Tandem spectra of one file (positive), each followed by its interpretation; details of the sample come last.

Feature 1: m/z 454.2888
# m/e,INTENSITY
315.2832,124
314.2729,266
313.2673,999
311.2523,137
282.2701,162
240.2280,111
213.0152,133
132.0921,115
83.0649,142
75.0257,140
Best ion formula, uncertain: C21H45NO7P+. This scan alone may not settle the call. Retention 6.6 min.

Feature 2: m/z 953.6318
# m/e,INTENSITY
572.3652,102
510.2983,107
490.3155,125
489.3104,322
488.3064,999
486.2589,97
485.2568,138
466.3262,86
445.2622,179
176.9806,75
Composition C46H96N2NaO12P2+; not identified further. Another ion of the same compound would help confirm this. Retention 7.6 min.

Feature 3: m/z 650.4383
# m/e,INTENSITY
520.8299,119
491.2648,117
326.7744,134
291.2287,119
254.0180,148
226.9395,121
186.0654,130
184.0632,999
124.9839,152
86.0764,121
Best ion formula, uncertain: C33H65NO9P+. This scan alone may not settle the call. Retention 7.9 min.

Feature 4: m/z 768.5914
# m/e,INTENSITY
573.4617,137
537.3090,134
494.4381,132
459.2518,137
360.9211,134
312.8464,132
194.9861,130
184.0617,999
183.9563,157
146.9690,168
Best ion formula, uncertain: C44H83NO7P+. This scan alone may not settle the call. Retention 8.0 min.

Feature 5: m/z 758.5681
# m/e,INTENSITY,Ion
758.5634,212,C42H81NO8P+ precursor
562.3344,114,
521.5099,110,
431.7060,112,
366.1342,124,
339.9462,122,
336.3272,114,C22H42NO+
312.0877,115,
184.0614,999,
138.0417,107,
Tentatively the lipid PC 34:2 (C42H80NO8P, [M+H]+). (p = 0.69). Retention 7.9 min.

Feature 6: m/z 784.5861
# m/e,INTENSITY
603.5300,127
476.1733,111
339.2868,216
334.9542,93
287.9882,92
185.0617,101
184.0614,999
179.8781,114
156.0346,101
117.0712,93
Tentatively the lipid PS O-38:2 (C44H84NO9P, [M+H-H2O]+). (p = 0.58). Retention 7.7 min.

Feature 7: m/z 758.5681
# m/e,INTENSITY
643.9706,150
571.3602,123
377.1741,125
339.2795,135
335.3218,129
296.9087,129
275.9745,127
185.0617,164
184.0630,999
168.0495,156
Composition C42H81NO8P+; not identified further. This scan alone may not settle the call. Retention 7.7 min.

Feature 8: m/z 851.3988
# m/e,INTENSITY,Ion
827.7648,66,
807.9982,118,
469.2146,68,
439.2747,72,
439.2015,87,C31H28NaO+
438.8768,72,
438.1942,435,
437.1890,999,
258.9019,67,
176.0502,71,
Best ion formula, uncertain: C48H60NaO12+. This scan alone may not settle the call. (p = 0.72). Retention 6.1 min.
Possible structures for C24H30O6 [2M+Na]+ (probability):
- Eplerenone, COC(=O)C1CC2=CC(=O)CCC2(C)C23OC2CC2(C)C(CCC24CCC(=O)O4)C13 0.30
- none of these 0.70

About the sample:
Organism or sample type: Homo sapiens
Mass spectrometer: maXis
Study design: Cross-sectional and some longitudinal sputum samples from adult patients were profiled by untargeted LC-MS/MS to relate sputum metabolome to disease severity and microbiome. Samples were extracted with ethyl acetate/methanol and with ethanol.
Material: sputum
Method: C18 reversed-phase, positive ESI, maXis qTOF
Title: Cross Sectional CF Sputum Samples
